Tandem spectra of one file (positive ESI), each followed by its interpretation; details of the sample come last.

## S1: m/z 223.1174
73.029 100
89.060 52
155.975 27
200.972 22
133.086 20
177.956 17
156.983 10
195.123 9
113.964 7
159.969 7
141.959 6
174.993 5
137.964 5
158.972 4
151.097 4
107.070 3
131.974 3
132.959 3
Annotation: Tentatively 2-[2-[2-(2-hydroxyethoxy)ethoxy]ethoxy]ethyl formate, O=COCCOCCOCCOCCO (C9H18O6, [M+H]+). Likely class: Carboxylic acids and derivatives. RT 312 s.
Possible structures for C9H18O6 [M+H]+ (probability): 0.51 2-[2-[2-(2-hydroxyethoxy)ethoxy]ethoxy]ethyl formate, O=COCCOCCOCCOCCO | 0.49 other
Assigned peaks: 195.123 = C8H19O5+ | 133.086 = C6H13O3+ | 89.060 = C4H9O2+ | 73.029 = C3H5O2+

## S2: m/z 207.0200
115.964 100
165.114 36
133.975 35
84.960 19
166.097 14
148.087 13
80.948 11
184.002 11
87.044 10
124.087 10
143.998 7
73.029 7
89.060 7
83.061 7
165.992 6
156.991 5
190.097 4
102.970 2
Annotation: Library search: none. No formula scored well. RT 313 s.

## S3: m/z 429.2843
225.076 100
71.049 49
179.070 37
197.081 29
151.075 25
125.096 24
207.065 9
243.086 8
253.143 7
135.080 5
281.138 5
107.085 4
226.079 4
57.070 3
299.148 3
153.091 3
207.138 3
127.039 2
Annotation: Likely formula C23H40O7 ([M+H]+, ion C23H41O7+). RT 314 s.
Assigned peaks: 253.143 = C14H21O4+ | 243.086 = C11H15O6+ | 225.076 = C11H13O5+ | 207.065 = C11H11O4+ | 197.081 = C10H13O4+ | 179.070 = C10H11O3+ | 151.075 = C9H11O2+ | 135.080 = C9H11O+ | 125.096 = C8H13O+ | 107.085 = C8H11+ | 71.049 = C4H7O+

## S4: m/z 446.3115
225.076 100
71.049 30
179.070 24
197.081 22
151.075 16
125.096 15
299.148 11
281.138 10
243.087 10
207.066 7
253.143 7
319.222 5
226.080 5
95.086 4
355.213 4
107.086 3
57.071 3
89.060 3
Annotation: Likely formula C23H40O7 ([M+NH4]+, ion C23H44NO7+). RT 314 s.
Assigned peaks: 243.087 = C11H15O6+ | 225.076 = C11H13O5+ | 207.066 = C11H11O4+ | 197.081 = C10H13O4+ | 179.070 = C10H11O3+ | 151.075 = C9H11O2+ | 125.096 = C8H13O+ | 71.049 = C4H7O+

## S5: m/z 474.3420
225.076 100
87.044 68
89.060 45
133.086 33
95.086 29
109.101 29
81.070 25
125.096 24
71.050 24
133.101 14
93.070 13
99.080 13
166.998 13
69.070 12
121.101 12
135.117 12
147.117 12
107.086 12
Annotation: Best ion formula, uncertain: C23H49NNaO7+. Another ion of the same compound would help confirm this. RT 314 s.
Assigned peaks: 147.117 = C11H15+ | 135.117 = C10H15+ | 133.101 = C10H13+ | 133.086 = C6H13O3+ | 125.096 = C8H13O+ | 121.101 = C9H13+ | 109.101 = C8H13+ | 107.086 = C8H11+ | 99.080 = C6H11O+ | 95.086 = C7H11+ | 93.070 = C7H9+ | 89.060 = C4H9O2+ | 87.044 = C4H7O2+ | 81.070 = C6H9+ | 71.050 = C4H7O+ | 69.070 = C5H9+

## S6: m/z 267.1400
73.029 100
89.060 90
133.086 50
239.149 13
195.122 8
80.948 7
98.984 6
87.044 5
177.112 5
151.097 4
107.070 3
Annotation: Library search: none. No formula scored well. Low-mass fragments fit 89.060 C4H9O2+, 87.044 C4H7O2+, 73.029 C3H5O2+. Often a marker: 89.060 (polyethylene glycol unit); isomers are possible. RT 315 s.

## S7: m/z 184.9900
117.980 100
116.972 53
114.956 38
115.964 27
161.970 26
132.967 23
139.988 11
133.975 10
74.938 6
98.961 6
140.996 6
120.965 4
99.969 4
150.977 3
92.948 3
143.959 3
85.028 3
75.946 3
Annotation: Likely inorganic or metal-containing ion. RT 315 s.

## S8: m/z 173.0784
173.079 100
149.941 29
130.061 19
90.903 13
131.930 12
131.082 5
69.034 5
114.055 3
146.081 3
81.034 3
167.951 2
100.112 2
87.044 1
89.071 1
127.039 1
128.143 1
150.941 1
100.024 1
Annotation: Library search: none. No formula scored well. Low-mass fragments fit 131.082 C5H11N2O2+, 114.055 C5H8NO2+. RT 317 s.

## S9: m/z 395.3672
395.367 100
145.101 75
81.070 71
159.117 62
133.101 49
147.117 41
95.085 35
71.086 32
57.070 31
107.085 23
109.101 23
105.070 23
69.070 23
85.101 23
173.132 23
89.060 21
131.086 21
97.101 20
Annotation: Likely formula C29H50O2 ([M+H-2H2O]+, ion C29H47+). Likely class: Steroids and steroid derivatives. RT 318 s.
Assigned peaks: 395.367 = precursor | 173.132 = C13H17+ | 159.117 = C12H15+ | 147.117 = C11H15+ | 145.101 = C11H13+ | 133.101 = C10H13+ | 131.086 = C10H11+ | 109.101 = C8H13+ | 107.085 = C8H11+ | 105.070 = C8H9+ | 97.101 = C7H13+ | 95.085 = C7H11+ | 85.101 = C6H13+ | 81.070 = C6H9+ | 71.086 = C5H11+ | 69.070 = C5H9+ | 57.070 = C4H9+

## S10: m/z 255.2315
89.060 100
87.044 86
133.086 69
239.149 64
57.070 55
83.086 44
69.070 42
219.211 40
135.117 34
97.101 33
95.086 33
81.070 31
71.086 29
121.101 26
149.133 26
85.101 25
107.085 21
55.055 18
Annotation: Likely formula C16H30O2 ([M+H]+, ion C16H31O2+). RT 318 s.
Assigned peaks: 219.211 = C16H27+ | 135.117 = C10H15+ | 121.101 = C9H13+ | 107.085 = C8H11+ | 97.101 = C7H13+ | 95.086 = C7H11+ | 87.044 = C4H7O2+ | 85.101 = C6H13+ | 83.086 = C6H11+ | 81.070 = C6H9+ | 71.086 = C5H11+ | 69.070 = C5H9+ | 57.070 = C4H9+ | 55.055 = C4H7+

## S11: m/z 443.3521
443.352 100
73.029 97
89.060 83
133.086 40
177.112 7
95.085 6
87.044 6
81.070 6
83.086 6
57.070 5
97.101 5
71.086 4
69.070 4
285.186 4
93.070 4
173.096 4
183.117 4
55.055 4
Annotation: Best ion formula, uncertain: C29H47O3+. This scan alone may not settle the call. RT 318 s.
Assigned peaks: 443.352 = precursor | 285.186 = C19H25O2+ | 173.096 = C12H13O+ | 97.101 = C7H13+ | 95.085 = C7H11+ | 93.070 = C7H9+ | 87.044 = C4H7O2+ | 83.086 = C6H11+ | 81.070 = C6H9+ | 73.029 = C3H5O2+ | 71.086 = C5H11+ | 69.070 = C5H9+ | 57.070 = C4H9+

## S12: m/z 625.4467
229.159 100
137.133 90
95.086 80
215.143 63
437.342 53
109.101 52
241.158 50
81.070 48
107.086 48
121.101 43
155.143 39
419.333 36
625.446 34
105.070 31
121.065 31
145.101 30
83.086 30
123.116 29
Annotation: Best ion formula, uncertain: C39H61O6+. This scan alone may not settle the call. RT 319 s.
Assigned peaks: 625.446 = precursor | 437.342 = C30H45O2+ | 419.333 = C30H43O+ | 241.158 = C17H21O+ | 229.159 = C16H21O+ | 215.143 = C15H19O+ | 155.143 = C10H19O+ | 145.101 = C11H13+ | 137.133 = C10H17+ | 123.116 = C9H15+ | 121.101 = C9H13+ | 121.065 = C8H9O+ | 109.101 = C8H13+ | 107.086 = C8H11+ | 105.070 = C8H9+ | 95.086 = C7H11+ | 83.086 = C6H11+ | 81.070 = C6H9+

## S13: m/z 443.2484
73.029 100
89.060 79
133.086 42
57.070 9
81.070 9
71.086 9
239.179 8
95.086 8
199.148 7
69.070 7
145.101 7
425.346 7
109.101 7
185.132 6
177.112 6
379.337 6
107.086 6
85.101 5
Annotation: Likely formula C19H38O11 ([M+H]+, ion C19H39O11+). RT 319 s.
Possible structures for C19H38O11 [M+H]+ (probability): 0.17 O=COCCOCCOCCOCCOCCOCCOCCOCCOCCO (in silico) | 0.05 O=C(O)CCOCCOCCOCCOCCOCCOCCOCCOCCO | 0.78 other
Assigned peaks: 239.179 = C18H23+ | 199.148 = C15H19+ | 185.132 = C14H17+ | 177.112 = C8H17O4+ | 145.101 = C11H13+ | 133.086 = C6H13O3+ | 109.101 = C8H13+ | 107.086 = C8H11+ | 95.086 = C7H11+ | 89.060 = C4H9O2+ | 85.101 = C6H13+ | 81.070 = C6H9+ | 73.029 = C3H5O2+ | 71.086 = C5H11+ | 69.070 = C5H9+ | 57.070 = C4H9+

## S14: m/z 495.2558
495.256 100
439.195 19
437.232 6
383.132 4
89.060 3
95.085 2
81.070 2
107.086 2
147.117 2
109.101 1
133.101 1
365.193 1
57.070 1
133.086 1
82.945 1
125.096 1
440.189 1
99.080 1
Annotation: Likely formula C24H40O9 ([M+Na]+, ion C24H40NaO9+). Another ion of the same compound would help confirm this. RT 320 s.
Assigned peaks: 495.256 = precursor | 439.195 = C20H32NaO9+ | 383.132 = C16H24NaO9+ | 365.193 = C18H30NaO6+ | 147.117 = C11H15+ | 133.101 = C10H13+ | 133.086 = C6H13O3+ | 125.096 = C8H13O+ | 109.101 = C8H13+ | 107.086 = C8H11+ | 99.080 = C6H11O+ | 95.085 = C7H11+ | 89.060 = C4H9O2+ | 81.070 = C6H9+ | 57.070 = C4H9+

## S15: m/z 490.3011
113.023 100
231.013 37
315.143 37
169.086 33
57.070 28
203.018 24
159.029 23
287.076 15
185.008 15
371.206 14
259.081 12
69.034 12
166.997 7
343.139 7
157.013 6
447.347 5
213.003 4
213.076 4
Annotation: Likely formula C24H40O9 ([M+NH4]+, ion C24H44NO9+). This scan alone may not settle the call. RT 320 s.
Assigned peaks: 371.206 = C19H31O7+ | 315.143 = C15H23O7+ | 259.081 = C11H15O7+ | 231.013 = C8H7O8+ | 213.003 = C8H5O7+ | 203.018 = C7H7O7+ | 185.008 = C7H5O6+ | 169.086 = C9H13O3+ | 159.029 = C6H7O5+ | 157.013 = C6H5O5+ | 113.023 = C5H5O3+ | 69.034 = C4H5O+ | 57.070 = C4H9+

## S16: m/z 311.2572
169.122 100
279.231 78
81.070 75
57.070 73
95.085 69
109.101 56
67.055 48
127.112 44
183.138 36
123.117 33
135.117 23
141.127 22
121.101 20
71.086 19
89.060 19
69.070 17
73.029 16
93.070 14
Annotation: Probably FA 18:2;O methyl ester, C19H34O3, as [M+H]+. RT 321 s.
Assigned peaks: 279.231 = C18H31O2+ | 183.138 = C11H19O2+ | 169.122 = C10H17O2+ | 141.127 = C9H17O+ | 135.117 = C10H15+ | 127.112 = C8H15O+ | 123.117 = C9H15+ | 121.101 = C9H13+ | 109.101 = C8H13+ | 95.085 = C7H11+ | 93.070 = C7H9+ | 81.070 = C6H9+ | 73.029 = C3H5O2+ | 71.086 = C5H11+ | 69.070 = C5H9+ | 67.055 = C5H7+ | 57.070 = C4H9+

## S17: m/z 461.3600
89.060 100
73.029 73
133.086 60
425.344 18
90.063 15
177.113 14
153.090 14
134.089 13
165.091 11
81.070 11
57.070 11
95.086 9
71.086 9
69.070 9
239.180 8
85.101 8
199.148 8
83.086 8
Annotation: Best ion formula, uncertain: C29H49O4+. This scan alone may not settle the call. RT 321 s.
Assigned peaks: 425.344 = C29H45O2+ | 239.180 = C18H23+ | 199.148 = C15H19+ | 165.091 = C10H13O2+ | 153.090 = C9H13O2+ | 95.086 = C7H11+ | 85.101 = C6H13+ | 83.086 = C6H11+ | 81.070 = C6H9+ | 73.029 = C3H5O2+ | 71.086 = C5H11+ | 69.070 = C5H9+ | 57.070 = C4H9+

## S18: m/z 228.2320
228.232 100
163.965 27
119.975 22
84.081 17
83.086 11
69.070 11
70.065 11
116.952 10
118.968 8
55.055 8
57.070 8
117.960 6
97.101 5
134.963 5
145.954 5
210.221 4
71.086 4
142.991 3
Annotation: Likely formula C14H29NO ([M+H]+, ion C14H30NO+). RT 322 s.

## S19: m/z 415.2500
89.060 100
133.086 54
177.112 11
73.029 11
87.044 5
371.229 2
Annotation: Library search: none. Formula candidates: C25H35O5+ (89% of fragment height); C22H39O5S+ (89% of fragment height). Low-mass fragments fit 89.060 C4H9O2+, 87.044 C4H7O2+, 73.029 C3H5O2+. Often a marker: 89.060 (polyethylene glycol unit); isomers are possible. RT 323 s.

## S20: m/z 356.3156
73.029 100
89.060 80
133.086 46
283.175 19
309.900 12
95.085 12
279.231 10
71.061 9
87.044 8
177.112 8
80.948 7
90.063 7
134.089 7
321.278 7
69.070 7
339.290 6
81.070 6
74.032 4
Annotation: Best ion formula, uncertain: C21H42NO3+. RT 324 s.
Assigned peaks: 339.290 = C21H39O3+ | 321.278 = C21H37O2+ | 279.231 = C18H31O2+ | 95.085 = C7H11+ | 87.044 = C4H7O2+ | 81.070 = C6H9+ | 73.029 = C3H5O2+ | 69.070 = C5H9+

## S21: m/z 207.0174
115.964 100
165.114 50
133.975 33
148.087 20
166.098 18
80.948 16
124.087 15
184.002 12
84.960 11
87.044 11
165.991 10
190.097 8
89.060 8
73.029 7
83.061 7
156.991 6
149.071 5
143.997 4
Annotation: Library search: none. No formula scored well. Low-mass fragments fit 87.044 C4H7O2+, 83.061 C4H7N2+, 73.029 C3H5O2+. RT 324 s.

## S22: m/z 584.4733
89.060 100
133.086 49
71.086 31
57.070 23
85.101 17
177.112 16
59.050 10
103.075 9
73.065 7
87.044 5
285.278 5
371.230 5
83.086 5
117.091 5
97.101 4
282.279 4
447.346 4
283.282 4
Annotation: [M+NH4]+ of C30H62O9; a weak lead is CCCCCCCCCCCCCCOCCOCCOCCOCCOCCOCCOCCOCCO or something close to it. Likely class: Organooxygen compounds. RT 324 s.
Possible structures for C30H62O9 [M+NH4]+ (probability): 0.59 CCCCCCCCCCCCCCOCCOCCOCCOCCOCCOCCOCCOCCO | 0.41 other
Assigned peaks: 371.230 = C16H35O9+ | 285.278 = C18H37O2+ | 282.279 = C18H36NO+ | 177.112 = C8H17O4+ | 133.086 = C6H13O3+ | 117.091 = C6H13O2+ | 103.075 = C5H11O2+ | 97.101 = C7H13+ | 89.060 = C4H9O2+ | 87.044 = C4H7O2+ | 85.101 = C6H13+ | 83.086 = C6H11+ | 73.065 = C4H9O+ | 71.086 = C5H11+ | 59.050 = C3H7O+ | 57.070 = C4H9+

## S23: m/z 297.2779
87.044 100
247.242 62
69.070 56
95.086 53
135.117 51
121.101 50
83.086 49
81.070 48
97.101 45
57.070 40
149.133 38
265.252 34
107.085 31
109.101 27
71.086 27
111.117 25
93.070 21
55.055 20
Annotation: A weak lead: FA 18:1 methyl ester, C19H36O2, [M+H]+. RT 325 s.
Assigned peaks: 265.252 = C18H33O+ | 247.242 = C18H31+ | 149.133 = C11H17+ | 135.117 = C10H15+ | 121.101 = C9H13+ | 111.117 = C8H15+ | 109.101 = C8H13+ | 107.085 = C8H11+ | 97.101 = C7H13+ | 95.086 = C7H11+ | 93.070 = C7H9+ | 87.044 = C4H7O2+ | 83.086 = C6H11+ | 81.070 = C6H9+ | 71.086 = C5H11+ | 69.070 = C5H9+ | 57.070 = C4H9+ | 55.055 = C4H7+

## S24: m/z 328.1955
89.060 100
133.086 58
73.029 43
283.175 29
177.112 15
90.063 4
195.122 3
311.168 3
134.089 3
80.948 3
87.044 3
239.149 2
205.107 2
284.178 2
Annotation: [M+NH4]+ of C13H26O8, probably O=COCCOCCOCCOCCOCCOCCO. Likely class: Carboxylic acids and derivatives. RT 326 s.
Possible structures for C13H26O8 [M+NH4]+ (probability): 0.75 O=COCCOCCOCCOCCOCCOCCO | 0.25 other
Assigned peaks: 283.175 = C12H27O7+ | 177.112 = C8H17O4+ (piece *CCOCCOCCOCCO) | 133.086 = C6H13O3+ (piece *CCOCCOCCO) | 89.060 = C4H9O2+ (piece *CCOCCO) | 73.029 = C3H5O2+

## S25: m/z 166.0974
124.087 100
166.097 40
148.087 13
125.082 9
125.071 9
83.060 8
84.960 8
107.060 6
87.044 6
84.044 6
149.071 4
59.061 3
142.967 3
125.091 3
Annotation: Likely formula C8H11N3O ([M+H]+, ion C8H12N3O+). RT 326 s.
Possible structures for C8H11N3O [M+H]+ (probability): 0.09 N-(2,5-dimethylpyrimidin-4-yl)acetamide, CC(=O)Nc1nc(C)ncc1C (in silico) | 0.04 CC(=O)Nc1cnc(C)nc1C (in silico) | 0.04 CC(=O)Nc1nc(C)cnc1C (in silico) | 0.83 other
Assigned peaks: 166.097 = precursor | 149.071 = C8H9N2O+ | 148.087 = C8H10N3+ | 125.071 = C6H9N2O+ | 124.087 = C6H10N3+ | 107.060 = C6H7N2+ | 84.044 = C4H6NO+ | 83.060 = C4H7N2+

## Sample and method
Source given for the study: environmental samples
Acquired on: Q Exactive
Preparation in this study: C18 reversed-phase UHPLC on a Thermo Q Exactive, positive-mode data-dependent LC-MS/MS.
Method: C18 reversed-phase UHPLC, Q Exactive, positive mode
Dataset: EMP 500 Metabolomics
Tags: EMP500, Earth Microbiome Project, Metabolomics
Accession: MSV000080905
